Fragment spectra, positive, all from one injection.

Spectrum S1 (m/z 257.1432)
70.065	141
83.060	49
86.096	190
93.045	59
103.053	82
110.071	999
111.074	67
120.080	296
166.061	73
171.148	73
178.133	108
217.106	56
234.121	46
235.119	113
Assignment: Fragments with one fitting formula: 110.071 C5H8N3+, 93.045 C5H5N2+, 86.096 C5H12N+, 70.065 C4H8N+. Often a marker: 110.071 (histidine immonium), 86.096 (leucine or isoleucine immonium); isomers are possible. RT 3.4 min.

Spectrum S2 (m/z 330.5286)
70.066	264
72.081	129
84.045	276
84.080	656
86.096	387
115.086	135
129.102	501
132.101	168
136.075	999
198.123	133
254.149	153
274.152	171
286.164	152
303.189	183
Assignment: Fragments with one fitting formula: 115.086 C5H11N2O+, 86.096 C5H12N+, 84.080 C5H10N+, 84.045 C4H6NO+, 72.081 C4H10N+, 70.066 C4H8N+. Often a marker: 86.096 (leucine or isoleucine immonium), 84.080 (lysine or pipecolate immonium), 84.045 (glutamate or glutamine fragment); isomers are possible. RT 3.5 min.

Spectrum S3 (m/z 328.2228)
70.066	92	C4H8N+
72.082	240
86.097	637	C5H12N+
116.070	999	C5H10NO2+
120.081	64	C8H10N+
129.104	63
136.075	91
149.059	68	C9H9O2+
185.166	795	C10H21N2O+
186.170	137
213.164	58
225.085	54
229.154	146	C11H21N2O3+
309.113	158
Assignment: Tentatively Leu-Val-Pro, CC(C)CC(N)C(=O)NC(C(=O)N1CCCC1C(=O)O)C(C)C or a related isomer (C16H29N3O4, [M+H]+). Likely class: Carboxylic acids and derivatives. RT 2.9 min.
Possible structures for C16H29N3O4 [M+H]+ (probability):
Ile-Val-Pro, CCC(C)C(N)C(=O)NC(C(=O)N1CCCC1C(=O)O)C(C)C 0.10
Val-Ile-Pro, CCC(C)C(NC(=O)C(N)C(C)C)C(=O)N1CCCC1C(=O)O 0.08
Leu-Val-Pro, CC(C)CC(N)C(=O)NC(C(=O)N1CCCC1C(=O)O)C(C)C 0.06
Val-Leu-Pro, CC(C)CC(NC(=O)C(N)C(C)C)C(=O)N1CCCC1C(=O)O 0.04
not listed 0.72

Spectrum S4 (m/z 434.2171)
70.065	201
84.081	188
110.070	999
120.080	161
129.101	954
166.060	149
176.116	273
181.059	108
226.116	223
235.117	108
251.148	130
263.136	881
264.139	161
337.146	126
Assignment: Fragments with one fitting formula: 84.081 C5H10N+, 70.065 C4H8N+. Often a marker: 84.081 (lysine or pipecolate immonium), 70.065 (proline immonium); isomers are possible. RT 3.6 min.

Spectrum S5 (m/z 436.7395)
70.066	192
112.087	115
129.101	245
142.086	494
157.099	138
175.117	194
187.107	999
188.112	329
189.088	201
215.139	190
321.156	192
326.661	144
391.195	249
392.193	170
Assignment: No annotation. RT 2.9 min.

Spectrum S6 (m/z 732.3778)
171.149	390	C9H19N2O+
199.144	417	C10H19N2O2+
201.124	302	C9H17N2O3+
256.166	255	C12H22N3O3+
270.109	294
288.119	479	C11H18N3O6+
369.177	501
385.209	330
387.188	451
468.246	413
486.256	573
567.314	246
585.324	350
732.377	999	C31H54N7O13+ (precursor)
Assignment: Likely formula C31H53N7O13 ([M+H]+, ion C31H54N7O13+). RT 2.9 min.
Possible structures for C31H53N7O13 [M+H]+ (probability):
CC(C)C(N)C(=O)NC(C(=O)NCC(=O)NC(CCC(=O)O)C(=O)NC(C(=O)NC(C(=O)NC(CCC(=O)O)C(=O)O)C(C)C)C(C)O)C(C)C (in silico) 0.17
not listed 0.83

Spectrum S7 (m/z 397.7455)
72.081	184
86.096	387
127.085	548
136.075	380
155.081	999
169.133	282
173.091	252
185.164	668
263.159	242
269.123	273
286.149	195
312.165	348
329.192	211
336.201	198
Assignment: Fragments with one fitting formula: 86.096 C5H12N+, 72.081 C4H10N+. Often a marker: 86.096 (leucine or isoleucine immonium); isomers are possible. RT 3.4 min.

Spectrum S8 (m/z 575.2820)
70.066	85	C4H8N+
120.081	283	C8H10N+
213.124	216	C10H17N2O3+
217.082	70	C8H13N2O5+
217.134	609	C13H17N2O+
218.136	87
226.118	249	C10H16N3O3+
234.109	97	C8H16N3O5+
245.129	398	C14H17N2O2+
331.161	516	C13H23N4O6+
332.164	107
428.214	999	C18H30N5O7+
429.218	244
575.281	367	C27H39N6O8+ (precursor)
Assignment: Likely NC(=O)CCC(NC(=O)C1CCCN1C(=O)C1CCCN1C(=O)C(N)Cc1ccccc1)C(=O)NC(CO)C(=O)O or a close isomer (C27H38N6O8, [M+H]+). Likely class: Polypeptides. RT 2.9 min.
Possible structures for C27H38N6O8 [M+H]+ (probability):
NC(=O)CCC(NC(=O)C1CCCN1C(=O)C1CCCN1C(=O)C(N)Cc1ccccc1)C(=O)NC(CO)C(=O)O 0.76
not listed 0.24

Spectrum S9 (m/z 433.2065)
70.065	91	C4H8N+
127.087	105	C6H11N2O+
142.086	299	C7H12NO2+
157.097	81	C7H13N2O2+
175.118	94
187.108	999	C8H15N2O3+
188.112	75
189.087	84	C7H13N2O4+
217.082	119	C8H13N2O5+
251.114	78	C11H15N4O3+
321.155	168
326.157	220	C14H25NNaO6+
338.182	89
391.194	267	C17H28N4NaO5+
Assignment: Ion formula probably C19H30N4NaO6+. Another ion of the same compound would help confirm this. RT 2.9 min.

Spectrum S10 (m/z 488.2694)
86.097	720	C5H12N+
132.101	370
183.112	473	C7H13N5O+•
197.127	427	C8H15N5O+•
199.070	282
200.139	311	C9H18N3O2+
211.107	312
216.097	860	C8H14N3O4+
226.081	295
228.134	913	C10H18N3O3+
243.133	999
244.092	938	C9H14N3O5+
244.130	314	C10H18N3O4+
357.176	333	C15H25N4O6+
Assignment: Likely formula C21H37N5O8 ([M+H]+, ion C21H38N5O8+). RT 3.2 min.

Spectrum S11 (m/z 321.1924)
70.066	123	C4H8N+
84.081	415	C5H10N+
110.072	999	C5H8N3+
120.081	134	C8H10N+
166.062	288	C7H8N3O2+
176.118	65	C10H14N3+
178.134	138	C10H16N3+
197.165	67	C11H21N2O+
223.156	117	C11H19N4O+
233.140	68	C12H17N4O+
234.125	148	C12H16N3O2+
235.121	85
251.151	141	C12H19N4O2+
263.139	248	C14H19N2O3+
Assignment: Likely formula C16H24N4O3 ([M+H]+, ion C16H25N4O3+). Likely class: Cinnamic acids and derivatives. This scan alone may not settle the call. RT 2.9 min.
Possible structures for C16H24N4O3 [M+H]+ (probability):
CN=C(N)NCCCCNC(=O)C=Cc1ccc(O)c(OC)c1 (in silico) 0.18
not listed 0.82

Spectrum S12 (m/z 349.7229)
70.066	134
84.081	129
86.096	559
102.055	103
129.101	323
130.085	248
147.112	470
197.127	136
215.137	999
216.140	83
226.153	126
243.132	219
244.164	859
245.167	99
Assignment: Fragments with one fitting formula: 147.112 C6H15N2O2+, 102.055 C4H8NO2+, 86.096 C5H12N+, 84.081 C5H10N+, 70.066 C4H8N+. Often a marker: 86.096 (leucine or isoleucine immonium); isomers are possible. RT 3.5 min.

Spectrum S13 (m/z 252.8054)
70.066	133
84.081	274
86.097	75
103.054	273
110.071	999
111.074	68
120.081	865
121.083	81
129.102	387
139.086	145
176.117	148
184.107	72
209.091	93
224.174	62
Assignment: Unknown. RT 3.2 min.

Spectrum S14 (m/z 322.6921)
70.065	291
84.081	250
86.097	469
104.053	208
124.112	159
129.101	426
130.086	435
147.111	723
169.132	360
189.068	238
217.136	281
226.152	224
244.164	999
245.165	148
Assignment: Fragments with one fitting formula: 86.097 C5H12N+, 84.081 C5H10N+, 70.065 C4H8N+. Often a marker: 86.097 (leucine or isoleucine immonium), 84.081 (lysine or pipecolate immonium), 70.065 (proline immonium); isomers are possible. RT 3.3 min.

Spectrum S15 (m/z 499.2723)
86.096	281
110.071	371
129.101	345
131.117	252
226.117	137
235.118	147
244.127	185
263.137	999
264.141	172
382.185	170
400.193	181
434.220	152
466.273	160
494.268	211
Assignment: Fragments with one fitting formula: 110.071 C5H8N3+, 86.096 C5H12N+. Often a marker: 110.071 (histidine immonium), 86.096 (leucine or isoleucine immonium); isomers are possible. RT 3.5 min.

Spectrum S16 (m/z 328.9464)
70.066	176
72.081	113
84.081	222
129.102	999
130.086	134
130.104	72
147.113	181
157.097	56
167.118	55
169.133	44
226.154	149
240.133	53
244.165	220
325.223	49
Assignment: Fragments with one fitting formula: 84.081 C5H10N+, 72.081 C4H10N+, 70.066 C4H8N+. Often a marker: 84.081 (lysine or pipecolate immonium), 70.066 (proline immonium); isomers are possible. RT 3.2 min.

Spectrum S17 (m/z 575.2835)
70.067	83
120.081	256	C8H10N+
213.124	317	C10H17N2O3+
217.082	82	C8H13N2O5+
217.134	583	C13H17N2O+
226.119	177	C10H16N3O3+
234.109	116	C8H16N3O5+
245.129	382	C14H17N2O2+
246.133	80
331.163	499	C13H23N4O6+
332.167	98
428.214	999	C18H30N5O7+
429.217	240
575.282	390	C27H39N6O8+ (precursor)
Assignment: Likely NC(=O)CCC(NC(=O)C1CCCN1C(=O)C1CCCN1C(=O)C(N)Cc1ccccc1)C(=O)NC(CO)C(=O)O or a close isomer (C27H38N6O8, [M+H]+). Likely class: Polypeptides. RT 2.7 min.
Possible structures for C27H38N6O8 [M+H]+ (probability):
NC(=O)CCC(NC(=O)C1CCCN1C(=O)C1CCCN1C(=O)C(N)Cc1ccccc1)C(=O)NC(CO)C(=O)O 0.75
not listed 0.25

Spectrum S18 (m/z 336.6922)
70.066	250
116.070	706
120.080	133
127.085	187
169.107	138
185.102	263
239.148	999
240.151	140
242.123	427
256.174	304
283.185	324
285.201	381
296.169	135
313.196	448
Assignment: Fragments with one fitting formula: 70.066 C4H8N+. Often a marker: 70.066 (proline immonium); isomers are possible. RT 3.5 min.

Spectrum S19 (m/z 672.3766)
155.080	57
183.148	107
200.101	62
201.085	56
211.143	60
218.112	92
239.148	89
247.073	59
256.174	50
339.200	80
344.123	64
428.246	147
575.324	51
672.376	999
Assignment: Unknown. RT 3.5 min.

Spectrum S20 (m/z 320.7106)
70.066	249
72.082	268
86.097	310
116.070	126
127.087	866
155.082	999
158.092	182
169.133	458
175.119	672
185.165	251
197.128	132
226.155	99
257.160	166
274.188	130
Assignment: Fragments with one fitting formula: 116.070 C5H10NO2+, 86.097 C5H12N+, 72.082 C4H10N+, 70.066 C4H8N+. Often a marker: 86.097 (leucine or isoleucine immonium), 70.066 (proline immonium); isomers are possible. RT 3.0 min.

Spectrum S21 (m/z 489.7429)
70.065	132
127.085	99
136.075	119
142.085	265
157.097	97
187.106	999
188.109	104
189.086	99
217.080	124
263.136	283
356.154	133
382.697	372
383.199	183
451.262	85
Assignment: Fragments with one fitting formula: 70.065 C4H8N+. RT 3.6 min.

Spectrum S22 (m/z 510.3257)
70.066	44	C4H8N+
72.081	23
116.070	92	C5H10NO2+
169.133	29
171.148	247
172.152	24
197.127	47
199.143	259
200.146	31
213.122	999	C8H15N5O2+•
214.125	127
215.127	14
298.211	20
312.191	33
Assignment: Likely CC(C)C(N)C(=O)NC(C(=O)NC(C(=O)N1CCCC1C(=O)N1CCCC1C(=O)O)C(C)C)C(C)C or a close isomer (C25H43N5O6, [M+H]+). Likely class: Polypeptides. RT 3.3 min.
Possible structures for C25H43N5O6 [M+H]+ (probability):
CC(C)C(N)C(=O)NC(C(=O)NC(C(=O)N1CCCC1C(=O)N1CCCC1C(=O)O)C(C)C)C(C)C 0.78
not listed 0.22

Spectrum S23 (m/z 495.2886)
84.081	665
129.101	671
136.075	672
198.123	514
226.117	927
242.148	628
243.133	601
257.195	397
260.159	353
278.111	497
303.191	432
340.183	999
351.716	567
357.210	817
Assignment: Fragments with one fitting formula: 84.081 C5H10N+. Often a marker: 84.081 (lysine or pipecolate immonium); isomers are possible. RT 3.4 min.

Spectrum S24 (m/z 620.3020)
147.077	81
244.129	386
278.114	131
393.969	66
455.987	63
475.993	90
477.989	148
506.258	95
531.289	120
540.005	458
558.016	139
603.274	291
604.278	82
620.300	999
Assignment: Ion formula C26H43N7NaO9+; adduct and structure open. Another ion of the same compound would help confirm this. RT 3.0 min.

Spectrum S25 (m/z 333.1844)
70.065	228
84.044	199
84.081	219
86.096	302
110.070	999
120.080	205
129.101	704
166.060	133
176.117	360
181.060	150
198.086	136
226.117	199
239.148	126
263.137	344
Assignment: Fragments with one fitting formula: 86.096 C5H12N+, 84.081 C5H10N+, 84.044 C4H6NO+, 70.065 C4H8N+. Often a marker: 86.096 (leucine or isoleucine immonium), 84.081 (lysine or pipecolate immonium), 84.044 (glutamate or glutamine fragment); isomers are possible. RT 3.5 min.

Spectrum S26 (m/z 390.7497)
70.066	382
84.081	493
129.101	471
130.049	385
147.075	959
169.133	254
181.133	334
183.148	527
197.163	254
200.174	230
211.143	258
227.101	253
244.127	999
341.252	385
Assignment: Fragments with one fitting formula: 84.081 C5H10N+, 70.066 C4H8N+. Often a marker: 84.081 (lysine or pipecolate immonium), 70.066 (proline immonium); isomers are possible. RT 3.4 min.

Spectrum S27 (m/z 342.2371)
70.066	72
84.080	62
86.097	924	C5H12N+
87.101	67
110.070	60
116.070	999	C5H10NO2+
117.074	62
120.081	118	C8H10N+
129.102	93	C6H13N2O+
136.075	82	C8H10NO+
199.179	399
200.186	101
227.174	49
229.155	235	C11H21N2O3+
Assignment: Tentatively Ile-Ile-Pro, CCC(C)C(N)C(=O)NC(C(=O)N1CCCC1C(=O)O)C(C)CC or a related isomer (C17H31N3O4, [M+H]+). Likely class: Carboxylic acids and derivatives. RT 3.3 min.
Possible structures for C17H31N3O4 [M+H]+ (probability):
Ile-Ile-Pro, CCC(C)C(N)C(=O)NC(C(=O)N1CCCC1C(=O)O)C(C)CC 0.25
Ile-Leu-Pro, CCC(C)C(N)C(=O)NC(CC(C)C)C(=O)N1CCCC1C(=O)O 0.08
Leu-Ile-Pro, CCC(C)C(NC(=O)C(N)CC(C)C)C(=O)N1CCCC1C(=O)O 0.05
Leu-Leu-Pro, CC(C)CC(N)C(=O)NC(CC(C)C)C(=O)N1CCCC1C(=O)O 0.05
not listed 0.57

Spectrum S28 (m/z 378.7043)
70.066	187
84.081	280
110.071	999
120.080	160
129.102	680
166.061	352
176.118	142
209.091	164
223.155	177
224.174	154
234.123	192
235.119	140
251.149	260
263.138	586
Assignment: Fragments with one fitting formula: 120.080 C8H10N+, 110.071 C5H8N3+, 84.081 C5H10N+, 70.066 C4H8N+. Often a marker: 120.080 (phenylalanine immonium), 110.071 (histidine immonium), 84.081 (lysine or pipecolate immonium); isomers are possible. RT 3.2 min.

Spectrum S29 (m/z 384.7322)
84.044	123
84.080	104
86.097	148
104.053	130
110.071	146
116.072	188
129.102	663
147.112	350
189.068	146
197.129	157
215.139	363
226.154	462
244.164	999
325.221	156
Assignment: Fragments with one fitting formula: 116.072 C5H10NO2+, 110.071 C5H8N3+, 86.097 C5H12N+, 84.080 C5H10N+. RT 3.4 min.

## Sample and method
Source given for the study: food metagenome
MS platform: maXis
Study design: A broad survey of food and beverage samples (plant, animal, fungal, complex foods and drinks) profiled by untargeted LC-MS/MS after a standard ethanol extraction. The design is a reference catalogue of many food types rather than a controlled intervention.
Extract: ethanol-water (19:1)
Material: Cheese_goat_semi_hard_or_soft
Method: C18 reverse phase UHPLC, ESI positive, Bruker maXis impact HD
Setting: solid material, frozen
Project: GFOP - Food - Beverage - Data set 1
Keywords: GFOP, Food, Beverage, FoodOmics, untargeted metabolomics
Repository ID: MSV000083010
